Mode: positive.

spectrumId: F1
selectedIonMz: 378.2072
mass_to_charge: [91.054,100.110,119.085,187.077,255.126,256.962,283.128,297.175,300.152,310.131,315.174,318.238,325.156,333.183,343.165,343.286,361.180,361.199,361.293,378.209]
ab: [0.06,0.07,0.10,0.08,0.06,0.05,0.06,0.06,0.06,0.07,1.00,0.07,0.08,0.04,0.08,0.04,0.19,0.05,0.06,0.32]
Precursor loses NH3 to 361.180. By mass alone: 119.085 C9H11+, 91.054 C7H7+. Ranked ion formulas (unconfirmed): C16H32N3O5S+ 0.17. Eluted at 1.3 min.

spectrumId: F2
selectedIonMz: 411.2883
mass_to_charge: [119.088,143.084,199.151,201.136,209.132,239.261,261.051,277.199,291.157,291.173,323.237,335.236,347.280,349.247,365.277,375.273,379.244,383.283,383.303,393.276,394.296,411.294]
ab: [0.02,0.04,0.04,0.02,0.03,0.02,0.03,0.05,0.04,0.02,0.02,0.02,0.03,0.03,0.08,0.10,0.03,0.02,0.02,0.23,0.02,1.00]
Precursor loses H2O to 393.276. Eluted at 1.3 min.

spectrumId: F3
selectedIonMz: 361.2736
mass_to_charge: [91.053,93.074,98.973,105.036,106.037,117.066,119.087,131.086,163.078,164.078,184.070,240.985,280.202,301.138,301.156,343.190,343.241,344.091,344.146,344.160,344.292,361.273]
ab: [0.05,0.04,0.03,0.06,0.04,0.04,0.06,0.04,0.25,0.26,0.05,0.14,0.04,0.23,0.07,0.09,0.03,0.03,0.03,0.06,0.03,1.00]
Tentative composition C23H37O3+. Eluted at 1.3 min.

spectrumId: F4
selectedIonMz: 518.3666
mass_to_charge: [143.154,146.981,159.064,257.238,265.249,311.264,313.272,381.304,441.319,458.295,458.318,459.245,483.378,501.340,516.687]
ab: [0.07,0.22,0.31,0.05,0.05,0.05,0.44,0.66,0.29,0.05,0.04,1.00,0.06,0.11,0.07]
The ion is C27H52NO8+. A better scan would help confirm this. Eluted at 1.3 min.

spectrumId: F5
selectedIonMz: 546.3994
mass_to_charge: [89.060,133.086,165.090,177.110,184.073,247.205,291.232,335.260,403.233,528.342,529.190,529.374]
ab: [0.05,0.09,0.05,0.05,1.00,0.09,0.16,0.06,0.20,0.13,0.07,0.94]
Precursor loses NH3 to 529.374. By mass alone: 89.060 C4H9O2+. Eluted at 1.4 min.

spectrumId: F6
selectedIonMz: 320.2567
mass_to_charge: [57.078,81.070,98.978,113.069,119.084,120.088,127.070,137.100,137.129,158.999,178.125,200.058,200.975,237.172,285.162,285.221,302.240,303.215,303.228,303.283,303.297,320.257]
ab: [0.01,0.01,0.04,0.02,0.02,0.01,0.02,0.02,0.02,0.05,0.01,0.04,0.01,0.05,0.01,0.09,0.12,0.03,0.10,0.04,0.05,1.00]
The ion is C20H34NO2+. A better scan would help confirm this. Eluted at 1.5 min.

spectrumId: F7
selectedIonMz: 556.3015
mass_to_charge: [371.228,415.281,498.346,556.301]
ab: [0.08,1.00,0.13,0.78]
Tentative composition C28H47NO8P+. Eluted at 1.5 min.

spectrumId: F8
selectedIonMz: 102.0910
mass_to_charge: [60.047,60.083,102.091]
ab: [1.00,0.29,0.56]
Tentative composition C5H12NO+. Eluted at 1.5 min.

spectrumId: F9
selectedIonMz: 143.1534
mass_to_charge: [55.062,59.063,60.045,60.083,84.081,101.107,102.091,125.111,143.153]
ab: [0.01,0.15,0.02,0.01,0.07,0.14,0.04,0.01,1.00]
Ion C8H19N2+, likely [M+H]+ of C8H18N2; structure open. Eluted at 1.5 min.

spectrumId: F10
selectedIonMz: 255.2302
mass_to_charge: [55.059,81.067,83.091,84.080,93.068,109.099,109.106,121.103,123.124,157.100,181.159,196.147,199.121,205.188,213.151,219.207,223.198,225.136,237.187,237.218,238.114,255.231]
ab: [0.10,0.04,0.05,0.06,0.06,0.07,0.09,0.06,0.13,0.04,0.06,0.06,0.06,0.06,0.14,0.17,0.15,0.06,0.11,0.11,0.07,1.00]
No annotation. Eluted at 1.5 min.

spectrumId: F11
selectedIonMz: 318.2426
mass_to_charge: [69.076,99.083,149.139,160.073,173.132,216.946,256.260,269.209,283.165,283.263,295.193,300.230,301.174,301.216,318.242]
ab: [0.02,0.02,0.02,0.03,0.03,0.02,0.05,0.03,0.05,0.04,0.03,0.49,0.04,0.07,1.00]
Ion C20H32NO2+, likely [M+H]+ of C20H31NO2; structure open. Estimated probability 0.70. Eluted at 1.5 min.
Fragment ions: 318.242 C20H32NO2+ precursor | 301.216 C20H29O2+ (loss of NH3) | 300.230 C20H30NO+ (loss of H2O) | 173.132 C13H17+

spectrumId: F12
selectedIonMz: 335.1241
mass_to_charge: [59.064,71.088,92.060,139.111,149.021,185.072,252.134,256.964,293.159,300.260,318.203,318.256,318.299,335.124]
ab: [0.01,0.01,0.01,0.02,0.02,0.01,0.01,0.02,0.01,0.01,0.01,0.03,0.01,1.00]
The ion is C19H20NaO4+. Another ion of the same compound would help confirm this. Eluted at 1.5 min.

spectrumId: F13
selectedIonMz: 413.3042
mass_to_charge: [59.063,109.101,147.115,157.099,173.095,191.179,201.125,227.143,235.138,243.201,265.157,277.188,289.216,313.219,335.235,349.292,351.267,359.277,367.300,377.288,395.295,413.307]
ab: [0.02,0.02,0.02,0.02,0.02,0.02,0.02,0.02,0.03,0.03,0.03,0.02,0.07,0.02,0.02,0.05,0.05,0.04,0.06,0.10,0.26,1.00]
The ion is C27H41O3+. A better scan would help confirm this. Estimated probability 0.93. Eluted at 1.5 min.
Fragment ions: 413.307 C27H41O3+ precursor | 395.295 C27H39O2+ (loss of H2O) | 367.300 C26H39O+ (loss of CH2O2) | 351.267 C25H35O+ (loss of C2H6O2) | 335.235 C24H31O+ (loss of C3H10O2) | 289.216 C19H29O2+ | 227.143 C16H19O+ | 191.179 C14H23+ | 173.095 C12H13O+ | 109.101 C8H13+

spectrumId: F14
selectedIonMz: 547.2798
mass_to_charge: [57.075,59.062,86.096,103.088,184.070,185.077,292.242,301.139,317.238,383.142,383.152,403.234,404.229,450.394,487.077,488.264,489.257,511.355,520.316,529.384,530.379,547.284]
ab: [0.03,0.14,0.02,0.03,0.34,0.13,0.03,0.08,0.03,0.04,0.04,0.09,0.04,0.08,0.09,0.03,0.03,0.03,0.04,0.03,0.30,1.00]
By mass alone: 103.088 C4H11N2O+, 86.096 C5H12N+. Eluted at 1.5 min.

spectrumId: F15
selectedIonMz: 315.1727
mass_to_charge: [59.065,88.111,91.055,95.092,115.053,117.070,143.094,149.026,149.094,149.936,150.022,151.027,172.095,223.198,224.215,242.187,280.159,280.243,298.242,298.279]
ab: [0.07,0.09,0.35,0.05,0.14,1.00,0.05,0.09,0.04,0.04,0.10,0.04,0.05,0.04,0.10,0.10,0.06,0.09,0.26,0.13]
By mass alone: 117.070 C9H9+, 91.055 C7H7+, 88.111 C5H14N+. Ranked ion formulas (unconfirmed): C15H27N2O3S+ 0.22. Eluted at 1.5 min.

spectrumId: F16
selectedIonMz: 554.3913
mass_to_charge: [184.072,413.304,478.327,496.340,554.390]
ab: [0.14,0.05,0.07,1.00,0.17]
Unassigned. Eluted at 1.5 min.

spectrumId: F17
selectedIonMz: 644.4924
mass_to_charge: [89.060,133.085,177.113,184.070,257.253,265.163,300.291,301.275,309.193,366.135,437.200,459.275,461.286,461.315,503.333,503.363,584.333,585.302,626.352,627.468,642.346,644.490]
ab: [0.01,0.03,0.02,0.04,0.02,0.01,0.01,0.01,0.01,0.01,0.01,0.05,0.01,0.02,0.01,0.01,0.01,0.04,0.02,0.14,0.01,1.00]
Precursor loses NH3 to 627.468. By mass alone: 89.060 C4H9O2+. Eluted at 1.6 min.

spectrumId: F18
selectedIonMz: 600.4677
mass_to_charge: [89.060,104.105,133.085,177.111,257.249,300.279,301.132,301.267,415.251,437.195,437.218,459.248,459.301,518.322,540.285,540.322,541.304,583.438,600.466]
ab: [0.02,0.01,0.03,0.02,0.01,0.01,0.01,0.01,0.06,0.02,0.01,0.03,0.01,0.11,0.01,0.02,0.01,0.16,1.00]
[M+NH4]+ of C30H62O10; a weak lead is Polidocanol, CCCCCCCCCCCCOCCOCCOCCOCCOCCOCCOCCOCCOCCO or something close to it. Class: Organooxygen compounds. Estimated probability 0.61. Eluted at 1.6 min.
Structure candidates for C30H62O10 [M+NH4]+, most likely first: 0.61 Polidocanol, CCCCCCCCCCCCOCCOCCOCCOCCOCCOCCOCCOCCOCCO | 0.03 CCCCCCCCCCC(C)OCCOCCOCCOCCOCCOCCOCCOCCOCCO (in silico) | 0.36 none of these
Fragment ions: 600.466 C30H66NO10+ precursor | 583.438 C30H63O10+ (loss of NH3) | 415.251 C18H39O10+ | 257.249 C16H33O2+ | 177.111 C8H17O4+ | 133.085 C6H13O3+ | 89.060 C4H9O2+

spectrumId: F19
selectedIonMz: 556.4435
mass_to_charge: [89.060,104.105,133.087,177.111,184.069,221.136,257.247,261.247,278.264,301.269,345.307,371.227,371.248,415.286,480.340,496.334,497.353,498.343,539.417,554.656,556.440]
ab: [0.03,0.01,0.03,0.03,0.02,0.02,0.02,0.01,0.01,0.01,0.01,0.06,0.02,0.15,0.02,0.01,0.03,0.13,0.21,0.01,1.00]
[M+NH4]+ of C28H58O9; probably Octaethylene glycol monododecyl ether, CCCCCCCCCCCCOCCOCCOCCOCCOCCOCCOCCOCCO or a near isomer. Class: Organooxygen compounds. Estimated probability 0.71. Eluted at 1.6 min.
Structure candidates for C28H58O9 [M+NH4]+, most likely first: 0.71 Octaethylene glycol monododecyl ether, CCCCCCCCCCCCOCCOCCOCCOCCOCCOCCOCCOCCO | 0.29 none of these
Fragment ions: 556.440 C28H62NO9+ precursor | 539.417 C28H59O9+ (loss of NH3) | 371.227 C16H35O9+ | 257.247 C16H33O2+ | 177.111 C8H17O4+ | 133.087 C6H13O3+ | 89.060 C4H9O2+

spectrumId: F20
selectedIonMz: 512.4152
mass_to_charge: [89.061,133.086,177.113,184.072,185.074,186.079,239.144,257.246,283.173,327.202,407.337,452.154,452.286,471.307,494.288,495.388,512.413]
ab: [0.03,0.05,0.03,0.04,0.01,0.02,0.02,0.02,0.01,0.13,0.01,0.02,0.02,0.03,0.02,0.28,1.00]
[M+NH4]+ of C26H54O8; a weak lead is Dodecylheptaglycol, CCCCCCCCCCCCOCCOCCOCCOCCOCCOCCOCCO or something close to it. Class: Organooxygen compounds. Estimated probability 0.61. Eluted at 1.7 min.
Structure candidates for C26H54O8 [M+NH4]+, most likely first: 0.61 Dodecylheptaglycol, CCCCCCCCCCCCOCCOCCOCCOCCOCCOCCOCCO | 0.39 none of these
Fragment ions: 512.413 C26H58NO8+ precursor | 495.388 C26H55O8+ (loss of NH3) | 407.337 C22H47O6+ | 327.202 C14H31O8+ | 283.173 C12H27O7+ | 257.246 C16H33O2+ | 184.072 C9H12O4+• | 177.113 C8H17O4+ | 133.086 C6H13O3+

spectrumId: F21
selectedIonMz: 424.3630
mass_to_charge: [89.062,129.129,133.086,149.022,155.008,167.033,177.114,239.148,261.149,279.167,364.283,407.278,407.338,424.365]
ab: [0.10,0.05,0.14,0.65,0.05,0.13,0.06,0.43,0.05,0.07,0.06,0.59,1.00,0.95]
[M+NH4]+ of C22H46O6; a weak lead is Laureth-5, CCCCCCCCCCCCOCCOCCOCCOCCOCCO or something close to it. Class: Organooxygen compounds. Estimated probability 0.64. Eluted at 1.7 min.
Structure candidates for C22H46O6 [M+NH4]+, most likely first: 0.64 Laureth-5, CCCCCCCCCCCCOCCOCCOCCOCCOCCO | 0.05 CCCCCCC(C)CCCCOCCOCCOCCOCCOCCO | 0.04 CCCCCCCCCC(C)COCCOCCOCCOCCOCCO | 0.04 CCCCCCCCCCC(C)OCCOCCOCCOCCOCCO | 0.23 none of these
Fragment ions: 424.365 C22H50NO6+ precursor | 407.338 C22H47O6+ (loss of NH3) | 239.148 C10H23O6+

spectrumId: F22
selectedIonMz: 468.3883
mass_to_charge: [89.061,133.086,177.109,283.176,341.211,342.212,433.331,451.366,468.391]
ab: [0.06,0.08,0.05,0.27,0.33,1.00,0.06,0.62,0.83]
Tentative composition C24H54NO7+. Eluted at 1.7 min.

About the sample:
Organism: Mus musculus
Study design: Macrophages from wild type and RAGE knockout mice were left untreated or exposed to BSA control, palmitate plus oleate, or conditioned media from adipocytes treated with BSA or palmitate plus oleate. The study examines how fatty acids and genotype affect macrophage lipid levels, with 4 replicates per group.
Material: macrophages
Method: QTOF positive mode
Genotype: wild type
Project: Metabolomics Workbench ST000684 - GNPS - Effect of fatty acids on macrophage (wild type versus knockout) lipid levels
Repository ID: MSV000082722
